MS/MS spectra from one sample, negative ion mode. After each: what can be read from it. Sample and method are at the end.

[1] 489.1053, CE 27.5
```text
peak(300.027, 100) [C15H8O7-•]
peak(271.025, 58)
peak(489.104, 43) [precursor]
peak(255.030, 24)
peak(301.033, 17)
peak(59.014, 17) [C2H3O2-]
peak(243.030, 11) [C13H7O5-]
peak(299.019, 7)
peak(71.014, 6) [C3H3O2-]
peak(272.029, 6)
peak(89.024, 5) [C3H5O3-]
peak(61.988, 4)
peak(227.035, 4)
peak(151.004, 3)
peak(285.040, 3)
peak(101.024, 3)
peak(178.998, 3)
```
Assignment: Tentatively CC(=O)OC1C(C)OC(Oc2c(-c3ccc(O)c(O)c3)oc3cc(O)cc(O)c3c2=O)C(O)C1O or a related isomer (C23H22O12, [M-H]-). Estimated probability 0.53.

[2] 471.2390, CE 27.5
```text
peak(59.014, 100) [C2H3O2-]
```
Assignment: Ion C27H35O7-, likely [M-H]- of C27H36O7; structure open. Estimated probability 0.72.

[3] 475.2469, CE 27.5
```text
peak(277.217, 100) [C18H29O2-]
peak(59.014, 30) [C2H3O2-]
peak(71.014, 18) [C3H3O2-]
peak(278.219, 11)
peak(475.251, 10) [precursor]
peak(231.137, 9)
peak(301.217, 8)
peak(319.228, 7) [C20H31O3-]
peak(385.057, 6)
peak(89.024, 6) [C3H5O3-]
peak(107.036, 5)
```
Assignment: Ion formula probably C24H40ClO7-. Estimated probability 0.66.

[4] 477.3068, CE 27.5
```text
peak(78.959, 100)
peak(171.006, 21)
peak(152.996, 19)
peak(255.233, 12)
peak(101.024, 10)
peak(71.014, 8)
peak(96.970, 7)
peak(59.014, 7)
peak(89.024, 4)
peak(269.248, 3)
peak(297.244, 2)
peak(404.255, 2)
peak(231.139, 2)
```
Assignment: Small ions: 101.024 C4H5O3-, 71.014 C3H3O2-, 59.014 C2H3O2-.

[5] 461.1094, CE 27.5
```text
peak(341.067, 100) [C18H13O7-]
peak(298.048, 82) [C16H10O6-•]
peak(461.112, 33) [precursor]
peak(297.041, 15) [C16H9O6-]
peak(313.072, 13) [C17H13O6-]
peak(342.070, 13)
peak(299.052, 10)
peak(59.013, 7)
peak(326.043, 7)
peak(371.078, 5) [C19H15O8-]
peak(241.015, 3)
peak(71.013, 3)
peak(299.019, 3)
peak(134.036, 3)
peak(89.023, 2)
peak(163.004, 2)
peak(270.018, 2)
peak(309.040, 2)
peak(149.025, 2)
peak(255.028, 2)
peak(270.051, 2)
peak(269.045, 2)
peak(271.024, 2)
```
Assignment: [M-H]- of C22H22O11; probably Swertiajaponin, COc1cc2oc(-c3ccc(O)c(O)c3)cc(=O)c2c(O)c1C1OC(CO)C(O)C(O)C1O or a near isomer. Estimated probability 0.77.

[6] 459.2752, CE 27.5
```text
peak(59.014, 100) [C2H3O2-]
peak(125.097, 20) [C8H13O-]
peak(61.988, 18)
peak(187.097, 12) [C9H15O4-]
peak(173.118, 11) [C9H17O3-]
peak(69.945, 8)
peak(201.092, 6) [C13H13O2-]
peak(57.034, 5) [C3H5O-]
peak(111.082, 5) [C7H11O-]
peak(215.128, 5)
peak(97.066, 5) [C6H9O-]
peak(83.050, 5) [C5H7O-]
peak(249.113, 4) [C14H17O4-]
peak(123.081, 4) [C8H11O-]
peak(223.135, 4) [C13H19O3-]
peak(69.949, 4)
peak(85.029, 4)
peak(223.171, 3)
peak(107.050, 3)
peak(173.082, 3)
peak(387.798, 3)
peak(69.035, 3)
peak(121.029, 3)
peak(65.003, 2)
peak(441.284, 2)
peak(125.061, 2)
peak(50.925, 2)
peak(167.070, 2)
```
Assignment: Ion formula probably C27H39O6-. Estimated probability 0.83.

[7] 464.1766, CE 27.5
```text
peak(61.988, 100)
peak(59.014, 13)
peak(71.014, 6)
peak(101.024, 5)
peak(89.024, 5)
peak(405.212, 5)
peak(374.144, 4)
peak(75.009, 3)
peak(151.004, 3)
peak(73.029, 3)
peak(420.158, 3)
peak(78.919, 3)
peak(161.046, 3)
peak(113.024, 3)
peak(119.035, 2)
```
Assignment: Ranked ion formulas (unconfirmed): C19H30NO12- 0.50. Small ions: 101.024 C4H5O3-, 71.014 C3H3O2-, 59.014 C2H3O2-.

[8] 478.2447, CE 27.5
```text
peak(61.988, 100)
peak(59.014, 13) [C2H3O2-]
```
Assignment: Ion formula probably C25H36NO8-. Estimated probability 0.53.

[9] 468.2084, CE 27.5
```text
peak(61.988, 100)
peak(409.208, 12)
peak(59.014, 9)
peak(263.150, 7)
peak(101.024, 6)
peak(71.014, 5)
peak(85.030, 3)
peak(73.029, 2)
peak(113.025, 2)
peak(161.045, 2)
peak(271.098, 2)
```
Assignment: Ranked ion formulas (unconfirmed): C19H34NO12- 0.90. Assuming C19H34NO12-: assigned ions: 409.208 C18H33O10-, 263.150 C12H23O6-, 101.024 C4H5O3-, 71.014 C3H3O2-, 59.014 C2H3O2-.

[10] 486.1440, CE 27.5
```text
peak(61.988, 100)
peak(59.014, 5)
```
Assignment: Ranked ion formulas (unconfirmed): C24H25ClN3O6- 0.26.

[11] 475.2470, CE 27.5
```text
peak(277.217, 100) [C18H29O2-]
peak(59.014, 82) [C2H3O2-]
peak(475.251, 27) [precursor]
peak(71.014, 27) [C3H3O2-]
peak(61.988, 25)
peak(101.025, 24) [C4H5O3-]
peak(319.227, 18)
peak(78.959, 17) [CClO2-]
peak(278.220, 12)
peak(383.061, 11)
peak(116.929, 11)
peak(139.128, 11)
peak(431.255, 10)
peak(395.959, 9)
peak(84.000, 9)
peak(92.877, 9)
peak(359.212, 8)
```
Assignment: Ion formula probably C24H40ClO7-. Estimated probability 0.66.

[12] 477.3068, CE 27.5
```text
peak(255.233, 100) [C16H31O2-]
peak(269.248, 69)
peak(59.014, 55) [C2H3O2-]
peak(433.330, 42)
peak(297.244, 16) [C18H33O3-]
peak(71.014, 14) [C3H3O2-]
peak(61.988, 13)
peak(95.050, 13) [C6H7O-]
peak(151.041, 11) [C8H7O3-]
peak(137.024, 9) [C7H5O3-]
peak(428.922, 8)
peak(113.024, 8) [C5H5O3-]
peak(434.339, 8)
peak(123.067, 8) [C4H11O4-]
peak(85.052, 8)
peak(107.050, 8) [C7H7O-]
peak(214.026, 7)
peak(330.221, 7)
```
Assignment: Ion formula probably C24H45O9-. Estimated probability 0.82.

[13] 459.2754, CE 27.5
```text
peak(59.014, 100) [C2H3O2-]
peak(331.249, 55)
peak(145.087, 17) [C7H13O3-]
peak(313.238, 9)
peak(332.252, 7)
peak(127.113, 5) [C8H15O-]
peak(61.988, 4)
peak(329.232, 4)
peak(99.082, 3)
peak(127.077, 3)
peak(157.124, 3)
```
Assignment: Ion formula probably C27H39O6-. Estimated probability 0.79.

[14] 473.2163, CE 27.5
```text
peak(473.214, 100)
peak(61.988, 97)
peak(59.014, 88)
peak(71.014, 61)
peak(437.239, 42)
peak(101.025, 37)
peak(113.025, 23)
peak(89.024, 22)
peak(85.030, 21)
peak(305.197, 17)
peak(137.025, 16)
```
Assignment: Small ions: 113.025 C5H5O3-, 101.025 C4H5O3-, 89.024 C3H5O3-, 85.030 C4H5O2-, 71.014 C3H3O2-, 59.014 C2H3O2-. Possible markers: 113.025 (hexuronic acid or hexose fragment), 89.024 (lactate).

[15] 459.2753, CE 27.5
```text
peak(59.014, 100) [C2H3O2-]
```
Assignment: Ion formula probably C27H39O6-. Estimated probability 0.83.

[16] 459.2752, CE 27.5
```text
peak(59.014, 100) [C2H3O2-]
peak(152.996, 4)
peak(78.959, 3)
peak(245.119, 2)
peak(399.255, 2)
```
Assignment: Ion formula probably C27H39O6-. Estimated probability 0.88.

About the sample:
Study organism: Laurus nobilis
Instrument: Q Exactive
Study: Reference metabolome of Laurus nobilis, several tissues, redundant spectra removed
